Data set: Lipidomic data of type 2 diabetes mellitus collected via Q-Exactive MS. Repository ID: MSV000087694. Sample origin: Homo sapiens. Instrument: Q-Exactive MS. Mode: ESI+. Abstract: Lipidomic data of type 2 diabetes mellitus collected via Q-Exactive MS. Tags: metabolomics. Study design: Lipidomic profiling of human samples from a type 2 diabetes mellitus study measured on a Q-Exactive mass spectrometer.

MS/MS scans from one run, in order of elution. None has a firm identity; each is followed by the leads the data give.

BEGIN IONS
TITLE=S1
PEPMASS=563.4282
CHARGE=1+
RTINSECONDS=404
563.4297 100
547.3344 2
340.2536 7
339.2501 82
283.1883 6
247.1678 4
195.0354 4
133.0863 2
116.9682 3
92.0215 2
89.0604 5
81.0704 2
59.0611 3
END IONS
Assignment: Best ion formula, uncertain: C32H60NaO6+.

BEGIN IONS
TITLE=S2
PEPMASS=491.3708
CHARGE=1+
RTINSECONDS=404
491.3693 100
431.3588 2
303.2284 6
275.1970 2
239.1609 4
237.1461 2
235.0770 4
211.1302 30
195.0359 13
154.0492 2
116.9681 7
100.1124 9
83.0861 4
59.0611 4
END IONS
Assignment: Best ion formula, uncertain: C28H52NaO5+. Another ion of the same compound would help confirm this.

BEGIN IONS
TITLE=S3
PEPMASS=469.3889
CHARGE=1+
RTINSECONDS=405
433.3668 100
415.3561 78
405.3709 34
391.3573 66 C26H47O2+ (loss of C2H6O3)
123.1165 22 C9H15+
109.1016 27 C8H13+
97.1014 27 C7H13+
95.0859 51 C7H11+
83.0860 28 C6H11+
81.0704 58 C6H9+
71.0862 22 C5H11+
69.0704 32 C5H9+
67.0549 36 C5H7+
57.0706 26 C4H9+
END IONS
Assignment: C28H53O5+; most likely C28H52O5 as [M+H]+. No structure assigned. Confidence 0.78.

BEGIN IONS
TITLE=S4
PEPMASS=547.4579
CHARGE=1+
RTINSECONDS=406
531.4344 14
530.4312 100 C32H56N3O3+ (loss of NH3)
512.4214 5 C32H54N3O2+ (loss of H2O + NH3)
292.2015 27
218.1287 6 C12H16N3O+
209.1283 12 C11H17N2O2+
208.1442 5 C11H18N3O+
126.0548 2
125.0707 3
104.1072 4
58.9374 5
57.0706 4 C4H9+
END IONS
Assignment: C32H59N4O3+; most likely C32H55N3O3 as [M+NH4]+. No structure assigned. Confidence 0.82.
Possible structures for C32H55N3O3 [M+NH4]+ (probability): CCCCCCCCCCCCCCCC(=O)Nc1cc(NC(=O)C(C)(C)C)cc(NC(=O)C(C)(C)C)c1 (in silico) 0.18; other 0.82

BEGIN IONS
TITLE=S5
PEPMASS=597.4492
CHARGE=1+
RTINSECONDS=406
597.4507 100 C36H62NaO5+ (precursor)
565.3852 12
318.2167 6
219.1366 4 C12H20NaO2+
217.0193 4
189.1259 3 C11H18NaO+
121.1018 3 C9H13+
109.1018 3 C8H13+
95.0859 4 C7H11+
92.0222 3
81.0704 6 C6H9+
69.0706 3 C5H9+
67.0550 4 C5H7+
59.0611 5
END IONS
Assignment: Best ion formula, uncertain: C36H62NaO5+. Another ion of the same compound would help confirm this. Confidence 0.77.

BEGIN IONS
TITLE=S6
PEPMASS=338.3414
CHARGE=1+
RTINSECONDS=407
338.3412 100 C22H44NO+ (precursor)
321.3147 18
303.3048 14 C22H39+ (loss of H2O + NH3)
121.1012 11 C9H13+
109.1014 13 C8H13+
97.1016 29 C7H13+
95.0859 19 C7H11+
85.1018 12 C6H13+
83.0860 41 C6H11+
81.0705 22 C6H9+
71.0862 16 C5H11+
69.0706 42 C5H9+
57.0707 20 C4H9+
55.0550 12 C4H7+
END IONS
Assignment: Tentatively the lipid FA 22:1 amide (C22H43NO, [M+H]+). Confidence 0.57.

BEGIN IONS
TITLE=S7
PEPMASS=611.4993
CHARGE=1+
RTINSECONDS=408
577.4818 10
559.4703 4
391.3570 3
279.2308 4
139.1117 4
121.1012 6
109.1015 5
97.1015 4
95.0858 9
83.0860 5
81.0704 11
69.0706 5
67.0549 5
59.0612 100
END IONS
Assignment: By mass alone: 121.1012 C9H13+, 95.0858 C7H11+, 81.0704 C6H9+, 69.0706 C5H9+. Formula: undetermined. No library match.

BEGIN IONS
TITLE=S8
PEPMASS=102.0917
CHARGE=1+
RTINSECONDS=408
102.0917 11 C5H12NO+ (precursor)
84.0894 3
84.0812 4
74.0971 20 C4H12N+ (loss of CO)
72.0814 3
67.9899 3
61.0292 40
60.0533 7
60.0452 18 C2H6NO+ (loss of C3H6)
59.0499 100 C3H7O+ (loss of C2H5N)
58.0659 9 C3H8N+ (loss of C2H4O)
54.0108 3
53.0030 24
END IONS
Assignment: Best ion formula, uncertain: C5H12NO+. Confidence 0.90.

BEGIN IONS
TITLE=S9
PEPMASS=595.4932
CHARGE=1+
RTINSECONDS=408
577.4824 61 C36H65O5+ (loss of H2O)
559.4709 48
435.3466 29 C27H47O4+
203.1276 42 C10H19O4+
139.1116 50 C9H15O+
121.1012 61 C9H13+
109.1013 35 C8H13+
97.1016 52 C7H13+
95.0859 81 C7H11+
93.0703 40 C7H9+
83.0861 38 C6H11+
81.0704 100 C6H9+
69.0705 65 C5H9+
67.0549 60 C5H7+
END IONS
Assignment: Best ion formula, uncertain: C36H67O6+. Confidence 0.88.

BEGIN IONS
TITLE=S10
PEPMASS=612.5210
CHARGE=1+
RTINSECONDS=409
577.4820 46
559.4713 23
203.1274 12 C10H19O4+
139.1115 21 C9H15O+
121.1013 26 C9H13+
109.1014 14 C8H13+
97.1015 19 C7H13+
95.0859 28 C7H11+
93.0703 15 C7H9+
83.0860 16 C6H11+
81.0704 38 C6H9+
69.0705 26 C5H9+
67.0549 22 C5H7+
59.0612 100
END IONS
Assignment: Best ion formula, uncertain: C36H70NO6+. Confidence 0.53.

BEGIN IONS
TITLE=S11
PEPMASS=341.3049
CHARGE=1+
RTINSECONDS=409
341.3045 100 C21H41O3+ (precursor)
299.2577 72
281.2465 21
109.1015 19 C8H13+
97.1018 32 C7H13+
95.0859 51 C7H11+
92.0195 17
85.1015 30 C6H13+
83.0862 30 C6H11+
81.0706 45 C6H9+
71.0862 64 C5H11+
69.0705 25 C5H9+
67.0548 20 C5H7+
57.0706 70 C4H9+
END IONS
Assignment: C21H41O3+; most likely C21H40O3 as [M+H]+. No structure assigned. Confidence 0.90.

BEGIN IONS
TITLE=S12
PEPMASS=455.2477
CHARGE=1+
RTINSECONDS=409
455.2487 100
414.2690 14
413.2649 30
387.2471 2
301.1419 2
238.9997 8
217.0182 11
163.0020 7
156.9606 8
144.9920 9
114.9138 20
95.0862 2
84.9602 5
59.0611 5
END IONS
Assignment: By mass alone: 95.0862 C7H11+. Formula: undetermined. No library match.

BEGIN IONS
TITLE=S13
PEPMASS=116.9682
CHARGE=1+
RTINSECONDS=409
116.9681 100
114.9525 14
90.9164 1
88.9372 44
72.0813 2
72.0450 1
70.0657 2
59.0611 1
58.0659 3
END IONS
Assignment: Likely inorganic or metal-containing ion. Confidence 0.80.

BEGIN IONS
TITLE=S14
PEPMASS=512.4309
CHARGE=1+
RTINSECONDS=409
477.3926 34
459.3817 27
259.1271 31
233.1118 29
129.0545 43 C6H9O3+
111.0444 50 C6H7O2+
101.0600 41 C5H9O2+
95.0859 28 C7H11+
85.1016 43 C6H13+
71.0862 100 C5H11+
69.0704 27 C5H9+
62.9826 36
59.0612 54
57.0707 75 C4H9+
END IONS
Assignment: Best ion formula, uncertain: C30H58NO5+. Another ion of the same compound would help confirm this. Confidence 0.62.

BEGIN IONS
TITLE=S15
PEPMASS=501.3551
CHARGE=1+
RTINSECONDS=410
501.3539 100 C26H54KO6+ (precursor)
441.9765 14
277.1778 5
209.1152 13
107.0856 7 C8H11+
95.0860 7 C7H11+
92.0215 8
83.0860 5 C6H11+
81.0704 18 C6H9+
71.0860 8 C5H11+
69.0704 7 C5H9+
67.0548 6 C5H7+
59.0612 28
57.0705 14 C4H9+
END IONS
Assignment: Best ion formula, uncertain: C26H54KO6+. Another ion of the same compound would help confirm this. Confidence 0.52.
